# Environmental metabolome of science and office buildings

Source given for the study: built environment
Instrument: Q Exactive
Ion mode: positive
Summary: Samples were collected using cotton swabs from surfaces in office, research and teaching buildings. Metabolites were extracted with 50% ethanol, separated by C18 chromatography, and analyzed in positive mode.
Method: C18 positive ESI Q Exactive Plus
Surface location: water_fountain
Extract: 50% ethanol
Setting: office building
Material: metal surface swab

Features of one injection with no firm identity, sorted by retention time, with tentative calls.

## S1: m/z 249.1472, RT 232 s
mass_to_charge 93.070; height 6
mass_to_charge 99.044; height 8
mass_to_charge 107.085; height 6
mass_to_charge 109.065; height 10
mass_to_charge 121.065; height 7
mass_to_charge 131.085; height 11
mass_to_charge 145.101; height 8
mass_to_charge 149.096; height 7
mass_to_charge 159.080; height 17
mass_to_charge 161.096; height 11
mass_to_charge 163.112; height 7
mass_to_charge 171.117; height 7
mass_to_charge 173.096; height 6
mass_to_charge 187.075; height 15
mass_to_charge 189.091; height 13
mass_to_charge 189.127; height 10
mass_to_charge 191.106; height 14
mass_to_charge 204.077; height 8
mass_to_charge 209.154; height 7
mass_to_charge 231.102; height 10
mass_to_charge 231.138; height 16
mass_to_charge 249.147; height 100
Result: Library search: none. No formula scored well. Mass differences fit H2O to 231.138, C2H4O2 to 189.127. Fragments with one fitting formula: 171.117 C13H15+, 163.112 C11H15O+, 149.096 C10H13O+, 145.101 C11H13+, 131.085 C10H11+, 121.065 C8H9O+, 109.065 C7H9O+, 107.085 C8H11+, 99.044 C5H7O2+, 93.070 C7H9+.

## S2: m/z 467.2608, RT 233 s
mass_to_charge 99.044; height 2; label C5H7O2+
mass_to_charge 137.060; height 2; label C8H9O2+
mass_to_charge 165.089; height 2; label C8H14NaO2+
mass_to_charge 225.110; height 1; label C10H18NaO4+
mass_to_charge 251.125; height 4; label C12H20NaO4+
mass_to_charge 265.142; height 2; label C15H21O4+
mass_to_charge 267.121; height 1; label C12H20NaO5+
mass_to_charge 267.155; height 1
mass_to_charge 295.151; height 1; label C14H24NaO5+ loss of C9H16O3
mass_to_charge 307.151; height 1; label C15H24NaO5+ loss of C8H16O3
mass_to_charge 309.169; height 2; label C17H25O5+ loss of C6H15NaO3
mass_to_charge 325.160; height 1
mass_to_charge 335.183; height 1; label C17H28NaO5+ loss of C6H12O3
mass_to_charge 351.177; height 10; label C17H28NaO6+ loss of C6H12O2
mass_to_charge 352.180; height 1
mass_to_charge 367.210; height 1
mass_to_charge 391.210; height 1; label C20H32NaO6+ loss of C3H8O2
mass_to_charge 393.185; height 1
mass_to_charge 409.220; height 5; label C20H34NaO7+ loss of C3H6O
mass_to_charge 449.253; height 8
mass_to_charge 450.257; height 1
mass_to_charge 467.263; height 100; label C23H40NaO8+ precursor
Result: Likely formula C23H40O8 ([M+Na]+, ion C23H40NaO8+). This scan alone may not settle the call.

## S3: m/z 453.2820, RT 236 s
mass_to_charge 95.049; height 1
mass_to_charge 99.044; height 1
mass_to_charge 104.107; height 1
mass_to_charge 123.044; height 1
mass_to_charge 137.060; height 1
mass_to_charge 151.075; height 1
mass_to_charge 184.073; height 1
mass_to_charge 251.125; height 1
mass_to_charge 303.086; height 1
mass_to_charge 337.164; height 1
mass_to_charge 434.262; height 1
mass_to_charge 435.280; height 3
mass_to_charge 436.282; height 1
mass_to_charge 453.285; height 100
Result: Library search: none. No formula scored well. Fragments with one fitting formula: 123.044 C7H7O2+, 104.107 C5H14NO+, 99.044 C5H7O2+, 95.049 C6H7O+.
